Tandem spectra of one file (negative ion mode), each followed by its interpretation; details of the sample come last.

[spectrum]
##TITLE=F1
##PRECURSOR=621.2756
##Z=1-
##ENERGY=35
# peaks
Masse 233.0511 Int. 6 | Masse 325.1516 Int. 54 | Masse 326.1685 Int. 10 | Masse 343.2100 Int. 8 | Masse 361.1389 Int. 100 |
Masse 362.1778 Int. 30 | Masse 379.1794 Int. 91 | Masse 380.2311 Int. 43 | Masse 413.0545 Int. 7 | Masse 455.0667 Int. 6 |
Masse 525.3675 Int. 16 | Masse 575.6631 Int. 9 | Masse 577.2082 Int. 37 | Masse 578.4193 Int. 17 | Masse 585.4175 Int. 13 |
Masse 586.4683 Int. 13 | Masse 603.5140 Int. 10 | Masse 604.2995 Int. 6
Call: Candidate ion formulas, none certain: C22H46N4O14P- (score 0.50, explains 60%). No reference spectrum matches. RT 67.9 min.

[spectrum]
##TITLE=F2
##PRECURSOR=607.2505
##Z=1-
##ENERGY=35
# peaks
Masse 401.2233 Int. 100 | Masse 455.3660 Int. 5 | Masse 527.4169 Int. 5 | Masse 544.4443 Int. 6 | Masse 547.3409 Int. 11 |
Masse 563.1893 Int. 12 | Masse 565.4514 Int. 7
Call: Candidate ion formulas, none certain: C29H39N2O12- (score 0.17, explains 35%). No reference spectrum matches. RT 67.1 min.

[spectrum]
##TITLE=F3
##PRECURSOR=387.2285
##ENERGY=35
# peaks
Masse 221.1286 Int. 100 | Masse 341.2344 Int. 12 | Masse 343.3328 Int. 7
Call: Ion formula probably C22H31N2O4-. A better scan would help confirm this. (p = 0.84). RT 71.3 min.
Fragment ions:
- m/z 221.1286 C12H17N2O2- loss of C10H14O2

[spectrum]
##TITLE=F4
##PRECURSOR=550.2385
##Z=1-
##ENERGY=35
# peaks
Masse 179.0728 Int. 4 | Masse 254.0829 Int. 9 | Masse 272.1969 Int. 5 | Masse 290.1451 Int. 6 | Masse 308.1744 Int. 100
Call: Candidate ion formulas, none certain: C30H36N3O5S- (score 0.13, explains 84%). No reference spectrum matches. RT 69.2 min.

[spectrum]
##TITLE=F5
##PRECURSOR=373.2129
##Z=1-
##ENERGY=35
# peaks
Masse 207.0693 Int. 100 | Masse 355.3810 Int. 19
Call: Candidate ion formulas, none certain: C21H29N2O4- (score 0.22, explains 5%). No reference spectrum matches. RT 72.0 min.

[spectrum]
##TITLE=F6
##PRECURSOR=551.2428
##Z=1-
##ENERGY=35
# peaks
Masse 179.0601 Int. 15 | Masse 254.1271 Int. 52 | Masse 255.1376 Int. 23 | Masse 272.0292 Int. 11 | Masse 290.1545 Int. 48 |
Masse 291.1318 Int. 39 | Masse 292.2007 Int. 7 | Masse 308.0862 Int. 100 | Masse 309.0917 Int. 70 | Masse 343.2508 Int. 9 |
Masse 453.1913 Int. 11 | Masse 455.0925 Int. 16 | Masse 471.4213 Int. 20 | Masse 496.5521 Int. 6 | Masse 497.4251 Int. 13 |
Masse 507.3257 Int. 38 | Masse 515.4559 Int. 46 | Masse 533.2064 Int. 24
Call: No formula scored well. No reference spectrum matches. RT 70.3 min.

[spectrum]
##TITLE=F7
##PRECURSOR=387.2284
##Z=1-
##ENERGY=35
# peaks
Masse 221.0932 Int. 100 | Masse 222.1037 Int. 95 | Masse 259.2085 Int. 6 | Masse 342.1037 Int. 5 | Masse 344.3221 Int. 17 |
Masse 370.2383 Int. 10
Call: Ion formula probably C22H31N2O4-. A better scan would help confirm this. RT 71.4 min.

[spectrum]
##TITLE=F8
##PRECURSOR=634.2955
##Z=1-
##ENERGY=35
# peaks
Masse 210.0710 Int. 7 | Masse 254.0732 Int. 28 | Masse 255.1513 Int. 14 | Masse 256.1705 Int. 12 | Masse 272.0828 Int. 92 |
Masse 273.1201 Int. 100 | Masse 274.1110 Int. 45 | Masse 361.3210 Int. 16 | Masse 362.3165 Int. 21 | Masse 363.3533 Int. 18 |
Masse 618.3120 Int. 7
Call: Candidate ion formulas, none certain: C35H44N3O6S- (score 0.09, explains 78%). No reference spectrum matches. RT 67.4 min.

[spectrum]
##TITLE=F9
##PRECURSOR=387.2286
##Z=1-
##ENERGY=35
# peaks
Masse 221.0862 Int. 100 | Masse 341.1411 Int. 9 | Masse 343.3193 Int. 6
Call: Ion formula probably C22H31N2O4-. A better scan would help confirm this. Much of the strong signal is not assigned to this ion. RT 71.3 min.

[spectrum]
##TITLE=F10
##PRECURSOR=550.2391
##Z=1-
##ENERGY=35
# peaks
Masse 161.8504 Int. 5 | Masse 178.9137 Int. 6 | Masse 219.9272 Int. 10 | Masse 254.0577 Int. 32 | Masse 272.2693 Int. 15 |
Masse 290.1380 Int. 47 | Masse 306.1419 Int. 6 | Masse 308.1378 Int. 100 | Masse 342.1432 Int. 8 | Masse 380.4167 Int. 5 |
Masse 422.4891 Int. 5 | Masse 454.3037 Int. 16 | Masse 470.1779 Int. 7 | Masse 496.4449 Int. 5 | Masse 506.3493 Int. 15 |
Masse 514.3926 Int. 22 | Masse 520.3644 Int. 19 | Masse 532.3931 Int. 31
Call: Candidate ion formulas, none certain: C20H45N3O8PS2- (score 0.24, explains 56%). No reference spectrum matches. RT 69.9 min.

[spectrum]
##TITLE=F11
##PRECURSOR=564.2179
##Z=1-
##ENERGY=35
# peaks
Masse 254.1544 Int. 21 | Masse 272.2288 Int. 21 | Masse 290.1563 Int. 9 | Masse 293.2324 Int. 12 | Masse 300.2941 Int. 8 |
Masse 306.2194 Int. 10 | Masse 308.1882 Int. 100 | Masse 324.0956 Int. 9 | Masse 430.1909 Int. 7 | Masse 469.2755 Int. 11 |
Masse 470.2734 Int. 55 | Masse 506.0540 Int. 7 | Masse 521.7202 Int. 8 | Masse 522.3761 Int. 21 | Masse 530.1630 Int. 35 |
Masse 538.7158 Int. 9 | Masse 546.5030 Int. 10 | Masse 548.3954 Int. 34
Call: Candidate ion formulas, none certain: C31H35FN3O2S2- (score 0.22, explains 56%). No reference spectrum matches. RT 67.9 min.

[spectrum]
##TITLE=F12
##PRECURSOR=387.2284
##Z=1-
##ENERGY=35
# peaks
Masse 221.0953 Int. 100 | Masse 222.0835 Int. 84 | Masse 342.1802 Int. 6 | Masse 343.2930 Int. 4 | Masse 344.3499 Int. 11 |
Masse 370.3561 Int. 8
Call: Ion formula probably C22H31N2O4-. A better scan would help confirm this. RT 71.3 min.

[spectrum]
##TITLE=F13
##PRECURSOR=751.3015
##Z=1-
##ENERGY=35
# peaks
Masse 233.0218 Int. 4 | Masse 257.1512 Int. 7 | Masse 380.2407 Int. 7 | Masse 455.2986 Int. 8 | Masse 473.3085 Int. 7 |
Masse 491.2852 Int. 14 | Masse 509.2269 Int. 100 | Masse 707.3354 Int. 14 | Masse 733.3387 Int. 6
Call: Candidate ion formulas, none certain: C44H48FN2O4S2- (score 0.12, explains 86%). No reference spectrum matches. RT 67.4 min.

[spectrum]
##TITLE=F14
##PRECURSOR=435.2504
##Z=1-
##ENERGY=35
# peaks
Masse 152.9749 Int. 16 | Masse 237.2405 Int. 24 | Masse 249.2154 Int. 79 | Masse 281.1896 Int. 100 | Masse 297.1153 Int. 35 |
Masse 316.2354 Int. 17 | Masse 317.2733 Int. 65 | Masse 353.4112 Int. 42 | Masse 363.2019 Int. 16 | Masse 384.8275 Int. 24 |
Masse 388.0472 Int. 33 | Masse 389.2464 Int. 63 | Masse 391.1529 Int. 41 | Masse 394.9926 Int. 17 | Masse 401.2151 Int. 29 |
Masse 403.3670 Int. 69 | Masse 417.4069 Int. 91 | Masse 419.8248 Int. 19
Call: Neutral losses: CH2O2 to 389.2464. No formula scored well. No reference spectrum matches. RT 69.5 min.

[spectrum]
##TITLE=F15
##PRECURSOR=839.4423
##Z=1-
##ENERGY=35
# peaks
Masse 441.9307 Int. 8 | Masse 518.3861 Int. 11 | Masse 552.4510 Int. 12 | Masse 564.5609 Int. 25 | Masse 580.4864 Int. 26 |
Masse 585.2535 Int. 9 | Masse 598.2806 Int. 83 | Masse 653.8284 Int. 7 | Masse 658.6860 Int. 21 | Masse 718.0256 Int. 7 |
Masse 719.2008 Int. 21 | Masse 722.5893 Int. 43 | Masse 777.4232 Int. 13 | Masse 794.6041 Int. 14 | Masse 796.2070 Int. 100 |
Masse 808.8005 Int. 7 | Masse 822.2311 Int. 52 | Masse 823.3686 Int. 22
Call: Ion formula probably C43H67O16-. Another ion of the same compound would help confirm this. Much of the strong signal is not assigned to this ion. RT 69.9 min.

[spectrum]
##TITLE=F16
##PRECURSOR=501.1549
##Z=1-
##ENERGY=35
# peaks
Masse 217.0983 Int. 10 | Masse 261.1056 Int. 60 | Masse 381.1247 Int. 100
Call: Candidate ion formulas, none certain: C21H29N2O10S- (score 0.69, explains 91%). Top candidate: [M-H]- of C21H30N2O10S. Under C21H29N2O10S-: fragments: 261.1056 C14H17N2OS-, 217.0983 C12H13N2O2-. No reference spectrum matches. RT 71.2 min.

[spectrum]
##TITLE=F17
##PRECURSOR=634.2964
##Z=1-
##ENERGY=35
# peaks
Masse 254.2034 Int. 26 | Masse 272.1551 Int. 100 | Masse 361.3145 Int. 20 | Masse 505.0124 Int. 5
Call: No formula scored well. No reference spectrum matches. RT 69.6 min.

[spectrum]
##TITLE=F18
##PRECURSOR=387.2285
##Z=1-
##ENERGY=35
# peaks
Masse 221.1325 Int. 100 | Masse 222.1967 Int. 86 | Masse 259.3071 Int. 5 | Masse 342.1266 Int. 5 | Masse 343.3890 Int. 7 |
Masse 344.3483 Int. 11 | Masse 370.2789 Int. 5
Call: Ion formula probably C22H31N2O4-. A better scan would help confirm this. RT 71.4 min.

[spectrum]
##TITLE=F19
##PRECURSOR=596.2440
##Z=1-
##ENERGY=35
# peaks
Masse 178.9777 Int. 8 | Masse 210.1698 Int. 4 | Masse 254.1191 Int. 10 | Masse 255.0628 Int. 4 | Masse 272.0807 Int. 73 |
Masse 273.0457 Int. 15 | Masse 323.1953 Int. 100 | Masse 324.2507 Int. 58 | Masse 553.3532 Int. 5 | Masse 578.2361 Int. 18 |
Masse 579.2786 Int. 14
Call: Candidate ion formulas, none certain: C27H38N3O12- (score 0.12, explains 64%). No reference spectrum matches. RT 67.2 min.

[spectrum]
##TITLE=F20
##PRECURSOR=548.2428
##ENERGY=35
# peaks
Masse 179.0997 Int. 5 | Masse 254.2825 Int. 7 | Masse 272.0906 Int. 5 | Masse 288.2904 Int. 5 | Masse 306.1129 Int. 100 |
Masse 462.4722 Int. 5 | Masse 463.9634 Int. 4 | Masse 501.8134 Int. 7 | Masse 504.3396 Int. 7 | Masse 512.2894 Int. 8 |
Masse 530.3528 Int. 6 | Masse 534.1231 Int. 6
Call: Candidate ion formulas, none certain: C20H43N3O10PS- (score 0.20, explains 47%). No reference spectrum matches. RT 69.0 min.

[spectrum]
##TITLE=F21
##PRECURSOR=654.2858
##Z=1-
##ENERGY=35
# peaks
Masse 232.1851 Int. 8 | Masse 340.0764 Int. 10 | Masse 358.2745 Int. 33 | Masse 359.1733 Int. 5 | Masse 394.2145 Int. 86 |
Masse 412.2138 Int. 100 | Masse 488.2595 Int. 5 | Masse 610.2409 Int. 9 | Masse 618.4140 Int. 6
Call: Candidate ion formulas, none certain: C34H44N3O8S- (score 0.22, explains 70%). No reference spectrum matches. RT 69.6 min.

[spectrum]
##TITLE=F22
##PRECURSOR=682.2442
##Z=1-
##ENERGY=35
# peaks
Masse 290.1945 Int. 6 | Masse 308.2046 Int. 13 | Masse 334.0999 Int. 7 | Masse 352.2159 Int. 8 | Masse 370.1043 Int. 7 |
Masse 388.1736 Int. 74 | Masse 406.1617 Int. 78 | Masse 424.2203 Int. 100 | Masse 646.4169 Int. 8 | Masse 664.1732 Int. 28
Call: Candidate ion formulas, none certain: C34H40N3O10S- (score 0.09, explains 74%). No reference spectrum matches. RT 67.9 min.

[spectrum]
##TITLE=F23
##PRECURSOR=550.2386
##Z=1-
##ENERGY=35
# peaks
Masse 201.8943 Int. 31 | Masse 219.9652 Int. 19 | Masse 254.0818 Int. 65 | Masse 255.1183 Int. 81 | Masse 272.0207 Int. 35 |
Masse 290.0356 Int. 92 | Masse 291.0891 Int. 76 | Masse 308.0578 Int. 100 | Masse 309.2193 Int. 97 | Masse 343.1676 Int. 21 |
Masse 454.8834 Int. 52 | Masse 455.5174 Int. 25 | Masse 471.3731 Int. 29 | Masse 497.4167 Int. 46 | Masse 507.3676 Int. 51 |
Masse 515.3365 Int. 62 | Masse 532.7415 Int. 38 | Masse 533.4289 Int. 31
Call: Candidate ion formulas, none certain: C19H41N3O13P- (score 0.36, explains 55%). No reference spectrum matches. RT 71.3 min.

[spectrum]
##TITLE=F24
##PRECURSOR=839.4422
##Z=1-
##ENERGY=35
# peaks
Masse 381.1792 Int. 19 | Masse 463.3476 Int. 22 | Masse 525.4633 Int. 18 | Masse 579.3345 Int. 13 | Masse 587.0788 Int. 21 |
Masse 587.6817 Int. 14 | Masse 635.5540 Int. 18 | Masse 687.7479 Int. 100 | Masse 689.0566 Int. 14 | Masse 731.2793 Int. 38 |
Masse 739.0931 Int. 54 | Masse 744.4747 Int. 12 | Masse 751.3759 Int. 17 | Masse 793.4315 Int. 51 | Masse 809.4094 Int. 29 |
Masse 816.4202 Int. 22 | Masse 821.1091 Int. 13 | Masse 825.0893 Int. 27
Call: Ion formula probably C43H67O16-. Another ion of the same compound would help confirm this. Much of the strong signal is not assigned to this ion. RT 69.8 min.

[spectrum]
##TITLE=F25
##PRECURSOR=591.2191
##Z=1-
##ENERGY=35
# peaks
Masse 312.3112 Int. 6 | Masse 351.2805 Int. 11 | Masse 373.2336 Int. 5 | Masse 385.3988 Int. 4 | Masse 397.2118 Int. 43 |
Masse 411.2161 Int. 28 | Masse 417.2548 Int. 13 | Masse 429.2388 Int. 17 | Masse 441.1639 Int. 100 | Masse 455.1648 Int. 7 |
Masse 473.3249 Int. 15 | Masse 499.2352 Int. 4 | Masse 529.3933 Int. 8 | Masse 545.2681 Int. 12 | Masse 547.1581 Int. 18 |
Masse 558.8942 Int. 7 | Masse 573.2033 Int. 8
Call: Candidate ion formulas, none certain: C28H35N2O12- (score 0.52, explains 56%). Top candidate: [M-H]- of C28H36N2O12. Under C28H35N2O12-: main product ions: 547.1581 C25H27N2O12-, 429.2388 C24H33N2O5-, 411.2161 C25H31O5-, 397.2118 C23H29N2O4-. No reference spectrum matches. RT 68.0 min.

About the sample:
Listed for the study as a whole: Petroselinum crispum, blank sample
Mass spectrometer: LTQ-FT (Thermo Fisher Scientific)
Sample metadata: treatment: cultivation shelf grown, 34S labeled; organism: Petroselinum crispum; cultivar: Paramount; tissue: root
Data set: LC-MS analysis of parsley
